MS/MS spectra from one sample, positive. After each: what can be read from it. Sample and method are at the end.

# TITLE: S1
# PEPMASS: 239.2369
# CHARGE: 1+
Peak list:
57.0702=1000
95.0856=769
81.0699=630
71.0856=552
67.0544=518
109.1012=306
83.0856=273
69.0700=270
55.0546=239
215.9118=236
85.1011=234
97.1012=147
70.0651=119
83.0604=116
By mass alone: 109.1012 C8H13+, 97.1012 C7H13+, 95.0856 C7H11+, 85.1011 C6H13+, 83.0856 C6H11+, 81.0699 C6H9+, 71.0856 C5H11+, 69.0700 C5H9+, 67.0544 C5H7+, 57.0702 C4H9+, 55.0546 C4H7+. RT 13 s.

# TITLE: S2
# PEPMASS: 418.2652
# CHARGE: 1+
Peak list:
418.2684=1000 [C18H36N5O6+ (precursor)]
86.0964=890 [C5H12N+]
84.0808=819 [C5H10N+]
72.0808=718 [C4H10N+]
129.1022=485 [C6H13N2O+]
132.1019=438 [C6H14NO2+]
70.0652=330 [C4H8N+]
130.0863=306 [C6H12NO2+]
147.1128=296 [C6H15N2O2+]
143.1179=247 [C7H15N2O+]
248.1604=214 [C10H22N3O4+ (C8H14N2O2 lost)]
175.1189=158 [C6H15N4O2+]
84.0444=142 [C4H6NO+]
74.0601=139 [C3H8NO+]
Ion formula probably C18H36N5O6+. Estimated probability 0.59. RT 22 s.

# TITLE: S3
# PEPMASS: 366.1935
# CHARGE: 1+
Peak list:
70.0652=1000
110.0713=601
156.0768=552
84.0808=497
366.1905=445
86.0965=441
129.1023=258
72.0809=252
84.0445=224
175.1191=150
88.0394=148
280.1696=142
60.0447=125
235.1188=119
By mass alone: 156.0768 C6H10N3O2+, 129.1023 C6H13N2O+, 110.0713 C5H8N3+, 88.0394 C3H6NO2+, 86.0965 C5H12N+, 84.0808 C5H10N+, 84.0445 C4H6NO+, 72.0809 C4H10N+, 70.0652 C4H8N+, 60.0447 C2H6NO+. Formula candidates: C19H29ClN3O2+ (89% of fragment height). RT 38 s.

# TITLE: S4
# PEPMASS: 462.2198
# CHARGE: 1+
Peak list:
86.0964=1000 [C5H12N+]
84.0444=902 [C4H6NO+]
70.0652=863 [C4H8N+]
84.0809=697 [C5H10N+]
72.0808=601 [C4H10N+]
60.0446=489 [C2H6NO+]
110.0714=396 [C5H8N3+]
129.1025=339 [C6H13N2O+]
74.0601=330 [C3H8NO+]
136.0621=242 [C5H6N5+]
101.0708=224 [C4H9N2O+]
88.0395=215 [C3H6NO2+]
56.0498=207 [C3H6N+]
87.0553=203 [C3H7N2O+]
Ion C18H32N5O9+, likely [M+H]+ of C18H31N5O9; structure open. Class: Polypeptides. Estimated probability 0.89. RT 83 s.

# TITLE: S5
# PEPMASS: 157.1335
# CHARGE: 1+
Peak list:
86.0964=1000 [C5H12N+ (C3H5NO lost)]
69.0700=195 [C5H9+ (C3H8N2O lost)]
72.0808=160 [C4H10N+ (C4H7NO lost)]
55.0546=138 [C4H7+ (C4H10N2O lost)]
97.0648=109 [C6H9O+ (C2H8N2 lost)]
93.0699=85 [C7H9+ (CH8N2O lost)]
129.1022=75 [C6H13N2O+ (C2H4 lost)]
83.0492=74 [C5H7O+ (C3H10N2 lost)]
70.0652=66 [C4H8N+ (C4H9NO lost)]
79.0543=57 [C6H7+ (C2H10N2O lost)]
95.0856=57 [C7H11+ (CH6N2O lost)]
139.1119=52
84.0444=51 [C4H6NO+ (C4H11N lost)]
84.0808=50 [C5H10N+ (C3H7NO lost)]
Ion C8H17N2O+, likely [M+H]+ of C8H16N2O; structure open. Estimated probability 0.74. RT 93 s.

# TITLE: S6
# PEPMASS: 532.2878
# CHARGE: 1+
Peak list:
159.0916=1000 [C10H11N2+]
532.2851=889 [C25H38N7O6+ (precursor)]
84.0808=620 [C5H10N+]
112.0507=398 [C4H6N3O+]
70.0653=375 [C4H8N+]
204.1340=245 [C8H18N3O3+]
129.1022=245 [C6H13N2O+]
132.0810=239 [C9H10N+]
390.2141=187 [C19H28N5O4+ (C6H10N2O2 lost)]
86.0965=181 [C5H12N+]
72.0808=162 [C4H10N+]
84.0443=159 [C4H6NO+]
130.0863=153 [C6H12NO2+]
147.1130=144 [C6H15N2O2+]
Ion formula probably C25H38N7O6+. Estimated probability 0.55. RT 99 s.
Structure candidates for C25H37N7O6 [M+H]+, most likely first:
CC(N)C(=O)NC(C)C(=O)NC(Cc1c[nH]c2ccccc12)C(=O)NCC(=O)NC(CCCCN)C(=O)O (0.17)
other (0.83)

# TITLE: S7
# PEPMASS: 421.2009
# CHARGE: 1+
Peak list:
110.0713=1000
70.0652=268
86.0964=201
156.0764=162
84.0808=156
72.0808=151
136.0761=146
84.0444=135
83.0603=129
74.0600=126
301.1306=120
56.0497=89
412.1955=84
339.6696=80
By mass alone: 156.0764 C6H10N3O2+, 136.0761 C8H10NO+, 110.0713 C5H8N3+, 86.0964 C5H12N+, 84.0808 C5H10N+, 84.0444 C4H6NO+, 83.0603 C4H7N2+, 74.0600 C3H8NO+, 72.0808 C4H10N+, 70.0652 C4H8N+, 56.0497 C3H6N+. RT 111 s.

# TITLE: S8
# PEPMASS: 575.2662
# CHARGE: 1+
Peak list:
72.0808=1000 [C4H10N+]
102.0550=899 [C4H8NO2+]
173.0921=709 [C7H13N2O3+]
201.0869=619 [C8H13N2O4+]
84.0443=455 [C4H6NO+]
387.1512=337 [C15H23N4O8+ (C8H16N2O3 lost)]
155.0815=337 [C7H11N2O2+]
486.2205=311 [C20H32N5O9+ (C3H7NO2 lost)]
86.0964=298 [C5H12N+]
84.0806=216 [C5H10N+]
70.0652=207 [C4H8N+]
187.1078=206 [C8H15N2O3+]
458.2246=152 [C19H32N5O8+ (C4H7NO3 lost)]
98.0965=148 [C6H12N+]
Ion C23H39N6O11+, likely [M+H]+ of C23H38N6O11; structure open. Estimated probability 0.87. RT 132 s.

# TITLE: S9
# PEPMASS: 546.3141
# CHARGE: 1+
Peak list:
86.0964=1000 [C5H12N+]
145.0971=635 [C6H13N2O2+]
70.0652=611 [C4H8N+]
173.0920=458 [C7H13N2O3+]
72.0808=388 [C4H10N+]
302.1343=384 [C12H20N3O6+]
84.0444=347 [C4H6NO+]
74.0600=328 [C3H8NO+]
102.0549=244 [C4H8NO2+]
101.0709=195 [C4H9N2O+]
120.0807=173 [C8H10N+]
215.1389=167 [C10H19N2O3+]
110.0712=156 [C5H8N3+]
116.0705=153 [C5H10NO2+]
Ion C24H44N5O9+, likely [M+H]+ of C24H43N5O9; structure open. Class: Carboxylic acids and derivatives. Estimated probability 0.89. RT 145 s.

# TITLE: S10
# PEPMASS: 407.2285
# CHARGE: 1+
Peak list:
120.0807=1000 [C8H10N+]
86.0964=884 [C5H12N+]
70.0652=453 [C4H8N+]
84.0444=215 [C4H6NO+]
166.0862=152 [C9H12NO2+]
83.0603=151 [C4H7N2+]
84.0808=142 [C5H10N+]
72.0808=135 [C4H10N+]
389.2181=105 [C20H29N4O4+ (H2O lost)]
132.1019=102 [C6H14NO2+]
242.1498=89 [C11H20N3O3+ (C9H11NO2 lost)]
110.0712=89 [C5H8N3+]
129.1022=76 [C6H13N2O+]
196.1446=70 [C10H18N3O+]
Ion C20H31N4O5+, likely [M+H]+ of C20H30N4O5; structure open. Class: Polypeptides. Estimated probability 0.98. RT 147 s.
Structure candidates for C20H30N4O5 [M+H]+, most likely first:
Gln-Phe-Ile, CCC(C)C(NC(=O)C(Cc1ccccc1)NC(=O)C(N)CCC(N)=O)C(=O)O (0.15)
other (0.85)

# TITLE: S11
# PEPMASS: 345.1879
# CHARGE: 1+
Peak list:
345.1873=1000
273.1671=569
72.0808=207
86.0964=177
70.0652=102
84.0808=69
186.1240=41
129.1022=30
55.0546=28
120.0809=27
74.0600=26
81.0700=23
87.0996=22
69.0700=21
By mass alone: 129.1022 C6H13N2O+, 86.0964 C5H12N+, 84.0808 C5H10N+, 72.0808 C4H10N+, 70.0652 C4H8N+. Formula candidates: C13H25N6O5+ (93% of fragment height). RT 155 s.

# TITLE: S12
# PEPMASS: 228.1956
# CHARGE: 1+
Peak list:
95.0855=1000 [C7H11+ (C6H15NO2 lost)]
67.0544=548 [C5H7+ (C8H19NO2 lost)]
81.0699=518 [C6H9+ (C7H17NO2 lost)]
109.1012=500 [C8H13+ (C5H13NO2 lost)]
175.1481=451 [C13H19+ (2 H2O + NH3 lost)]
55.0546=323 [C4H7+ (C9H19NO2 lost)]
83.0855=300 [C6H11+ (C7H15NO2 lost)]
193.1588=273 [C13H21O+ (H2O + NH3 lost)]
69.0699=216 [C5H9+ (C8H17NO2 lost)]
97.1012=181 [C7H13+ (C6H13NO2 lost)]
228.1964=154 [C13H26NO2+ (precursor)]
93.0699=130 [C7H9+ (C6H17NO2 lost)]
133.1011=130 [C10H13+ (C3H13NO2 lost)]
119.0855=122 [C9H11+ (C4H15NO2 lost)]
Ion formula probably C13H26NO2+. Class: Fatty Acyls. Estimated probability 0.90. RT 166 s.

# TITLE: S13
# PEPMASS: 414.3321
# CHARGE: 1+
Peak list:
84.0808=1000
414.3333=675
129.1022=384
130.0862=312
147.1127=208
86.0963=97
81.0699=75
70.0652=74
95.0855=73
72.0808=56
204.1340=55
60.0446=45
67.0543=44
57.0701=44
Formula candidates: C22H44N3O4+ (97% of fragment height). Top candidate: [M+H]+ of C22H43N3O4. If C22H44N3O4+: main product ions: 204.1340 C8H18N3O3+, 147.1127 C6H15N2O2+, 130.0862 C6H12NO2+, 129.1022 C6H13N2O+, 95.0855 C7H11+, 86.0963 C5H12N+, 84.0808 C5H10N+, 81.0699 C6H9+, 72.0808 C4H10N+, 70.0652 C4H8N+, 67.0543 C5H7+, 60.0446 C2H6NO+, 57.0701 C4H9+. RT 167 s.

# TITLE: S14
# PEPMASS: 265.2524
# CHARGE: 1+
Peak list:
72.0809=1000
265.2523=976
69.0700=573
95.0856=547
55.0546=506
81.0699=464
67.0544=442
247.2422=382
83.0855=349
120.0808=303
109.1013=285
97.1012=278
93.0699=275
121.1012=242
Neutral losses: H2O to 247.2422. By mass alone: 121.1012 C9H13+, 109.1013 C8H13+, 97.1012 C7H13+, 95.0856 C7H11+, 93.0699 C7H9+, 83.0855 C6H11+, 81.0699 C6H9+, 69.0700 C5H9+, 67.0544 C5H7+, 55.0546 C4H7+. RT 188 s.

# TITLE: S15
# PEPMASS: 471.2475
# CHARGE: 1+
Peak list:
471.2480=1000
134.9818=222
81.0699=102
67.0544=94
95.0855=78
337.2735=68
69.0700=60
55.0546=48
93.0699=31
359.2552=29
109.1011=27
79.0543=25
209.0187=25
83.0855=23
By mass alone: 109.1011 C8H13+, 95.0855 C7H11+, 93.0699 C7H9+, 83.0855 C6H11+, 81.0699 C6H9+, 79.0543 C6H7+, 69.0700 C5H9+, 67.0544 C5H7+, 55.0546 C4H7+. RT 195 s.

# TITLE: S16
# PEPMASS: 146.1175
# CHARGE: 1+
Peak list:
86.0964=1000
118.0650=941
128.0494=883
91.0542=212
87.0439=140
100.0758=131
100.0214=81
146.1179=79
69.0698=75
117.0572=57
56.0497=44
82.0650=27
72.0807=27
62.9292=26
The ion is C7H16NO2+. RT 203 s.

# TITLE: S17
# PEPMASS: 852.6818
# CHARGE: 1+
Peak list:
184.0733=1000
86.0964=303 [C5H12N+]
124.9998=204
60.0810=51 [C3H10N+]
71.0730=37
98.9842=36
104.1069=26
Ion formula probably C48H96NNaO7P+. This ion alone may not settle the call. Estimated probability 0.87. RT 218 s.

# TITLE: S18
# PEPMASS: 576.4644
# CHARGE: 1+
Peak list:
105.0005=1000 [C3H5O2S+]
57.0702=427 [C4H9+]
71.0857=289 [C5H11+]
81.0699=247 [C6H9+]
95.0854=227 [C7H11+]
67.0544=207 [C5H7+]
73.0285=205 [C3H5O2+]
85.1012=172 [C6H13+]
69.0700=161 [C5H9+]
345.2088=157
531.4074=147 [C30H59O5S+ (C2H7N lost)]
97.1013=112 [C7H13+]
55.0545=103 [C4H7+]
77.0057=101 [C2H5OS+]
Ion C32H66NO5S+, likely [M+NH4]+ of C32H62O5S; structure open. Estimated probability 0.77. RT 224 s.

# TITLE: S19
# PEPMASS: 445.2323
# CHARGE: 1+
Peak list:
137.0598=1000 [C8H9O2+]
72.0809=689 [C4H10N+]
250.1438=538 [C14H20NO3+ (C10H13NO3 lost)]
445.2297=453 [C24H33N2O6+ (precursor)]
267.1704=415 [C14H23N2O3+ (C10H10O3 lost)]
179.0704=176 [C10H11O3+]
98.9843=116
59.0494=102 [C3H7O+]
183.0417=93
155.0104=71
86.0963=29
249.1582=23
81.0702=22
340.8291=22
[M+H]+ of C24H32N2O6; best candidate, uncertain: JBIR-94, COc1cc(CCC(=O)NCCCCNC(=O)CCc2ccc(O)c(OC)c2)ccc1O. Class: Phenols. Estimated probability 0.68. RT 228 s.
Structure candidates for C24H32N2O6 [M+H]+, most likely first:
JBIR-94, COc1cc(CCC(=O)NCCCCNC(=O)CCc2ccc(O)c(OC)c2)ccc1O (0.68)
other (0.32)

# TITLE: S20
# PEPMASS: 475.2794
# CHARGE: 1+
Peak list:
475.2798=1000 [C22H45NaO7P+ (precursor)]
134.9822=178 [CH5NaO4P+]
57.0701=124 [C4H9+]
341.3055=94 [C21H41O3+ (CH4NaO4P lost)]
251.0476=45
81.0700=42 [C6H9+]
71.0854=39 [C5H11+]
95.0857=37 [C7H11+]
69.0698=33 [C5H9+]
98.9845=32
67.0544=29 [C5H7+]
155.0107=24
183.0414=24
307.1096=24
[M+Na]+ of C22H45O7P; a weak lead is CCCCCCCCCCCCCCCCCC(=O)OCC(O)COP(=O)(O)OC or something close to it. Class: Glycerophospholipids. Estimated probability 0.57. RT 252 s.
Structure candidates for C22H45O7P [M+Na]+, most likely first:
CCCCCCCCCCCCCCCCCC(=O)OCC(O)COP(=O)(O)OC (0.57)
other (0.43)

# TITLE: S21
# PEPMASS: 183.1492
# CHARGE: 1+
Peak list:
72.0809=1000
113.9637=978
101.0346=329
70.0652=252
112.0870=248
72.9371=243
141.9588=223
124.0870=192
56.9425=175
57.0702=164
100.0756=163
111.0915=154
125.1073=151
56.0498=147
The ion is C10H19N2O+. RT 279 s.

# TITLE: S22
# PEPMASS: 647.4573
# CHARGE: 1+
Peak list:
647.4576=1000 [C42H64O3P+ (precursor)]
147.1169=855 [C11H15+]
57.0702=731 [C4H9+]
235.0519=560 [C12H12O3P+]
291.1143=420 [C16H20O3P+]
347.1770=323 [C20H28O3P+]
95.0492=198
91.0542=177 [C7H7+]
105.0700=113 [C8H9+]
441.2910=110
119.0857=72 [C9H11+]
161.1320=46 [C12H17+]
133.1013=41 [C10H13+]
71.0309=40
[M+H]+ of C42H63O3P; best candidate, uncertain: Irgafos 168, CC(C)(C)c1ccc(OP(Oc2ccc(C(C)(C)C)cc2C(C)(C)C)Oc2ccc(C(C)(C)C)cc2C(C)(C)C)c(C(C)(C)C)c1. Class: Benzene and substituted derivatives. Estimated probability 0.51. RT 312 s.
Structure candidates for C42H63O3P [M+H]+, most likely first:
Irgafos 168, CC(C)(C)c1ccc(OP(Oc2ccc(C(C)(C)C)cc2C(C)(C)C)Oc2ccc(C(C)(C)C)cc2C(C)(C)C)c(C(C)(C)C)c1 (0.51)
tris(3,5-ditert-butylphenyl) phosphite, CC(C)(C)c1cc(OP(Oc2cc(C(C)(C)C)cc(C(C)(C)C)c2)Oc2cc(C(C)(C)C)cc(C(C)(C)C)c2)cc(C(C)(C)C)c1 (0.07)
other (0.42)

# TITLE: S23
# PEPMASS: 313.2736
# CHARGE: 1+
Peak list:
313.2736=1000 [C19H37O3+ (precursor)]
57.0702=422 [C4H9+]
71.0855=303 [C5H11+]
95.0854=230 [C7H11+]
57.0339=196 [C3H5O+]
67.0545=162 [C5H7+]
81.0701=151 [C6H9+]
69.0700=140 [C5H9+]
85.1015=81 [C6H13+]
55.0546=76 [C4H7+]
83.0855=69 [C6H11+]
109.1012=69 [C8H13+]
91.0544=42 [C7H7+]
105.0703=41 [C8H9+]
Probably MG 16:0, C19H38O4, as [M+H-H2O]+. Estimated probability 0.89. RT 313 s.

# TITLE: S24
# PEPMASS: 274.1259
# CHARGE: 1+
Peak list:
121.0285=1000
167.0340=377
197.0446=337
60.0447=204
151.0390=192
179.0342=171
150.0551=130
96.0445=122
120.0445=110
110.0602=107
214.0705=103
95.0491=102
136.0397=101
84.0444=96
By mass alone: 110.0602 C6H8NO+, 96.0445 C5H6NO+, 95.0491 C6H7O+, 84.0444 C4H6NO+, 60.0447 C2H6NO+. RT 349 s.

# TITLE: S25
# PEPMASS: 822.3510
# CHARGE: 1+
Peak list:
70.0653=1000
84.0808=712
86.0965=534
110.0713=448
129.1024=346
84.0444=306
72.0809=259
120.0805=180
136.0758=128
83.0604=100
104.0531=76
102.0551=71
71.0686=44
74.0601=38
By mass alone: 136.0758 C8H10NO+, 129.1024 C6H13N2O+, 120.0805 C8H10N+, 110.0713 C5H8N3+, 102.0551 C4H8NO2+, 86.0965 C5H12N+, 84.0808 C5H10N+, 84.0444 C4H6NO+, 83.0604 C4H7N2+, 72.0809 C4H10N+, 70.0653 C4H8N+. RT 368 s.

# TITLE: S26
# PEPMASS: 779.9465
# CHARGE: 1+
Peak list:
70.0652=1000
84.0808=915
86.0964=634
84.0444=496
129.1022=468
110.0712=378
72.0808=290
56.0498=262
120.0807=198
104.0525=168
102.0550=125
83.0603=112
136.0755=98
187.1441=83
By mass alone: 136.0755 C8H10NO+, 129.1022 C6H13N2O+, 120.0807 C8H10N+, 110.0712 C5H8N3+, 102.0550 C4H8NO2+, 86.0964 C5H12N+, 84.0808 C5H10N+, 84.0444 C4H6NO+, 83.0603 C4H7N2+, 72.0808 C4H10N+, 70.0652 C4H8N+, 56.0498 C3H6N+. RT 374 s.

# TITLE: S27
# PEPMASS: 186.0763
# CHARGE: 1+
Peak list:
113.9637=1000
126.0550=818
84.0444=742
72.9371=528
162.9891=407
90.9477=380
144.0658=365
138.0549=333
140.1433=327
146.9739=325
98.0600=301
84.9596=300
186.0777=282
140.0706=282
The ion is C8H12NO4+. A better scan would help confirm this. Much of the strong signal is not assigned to this ion. RT 377 s.

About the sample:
Organism or sample type: Mus musculus
MS platform: Q Exactive
Sample: time: 89 days post infection; material: cecum tissue; health: Chagas disease; method: reverse phase C8, positive ESI, Q Exactive Plus, ddMS2; treatment: Trypanosoma cruzi infection
Study: Mice GIMap Large-Intestine Positive
MassIVE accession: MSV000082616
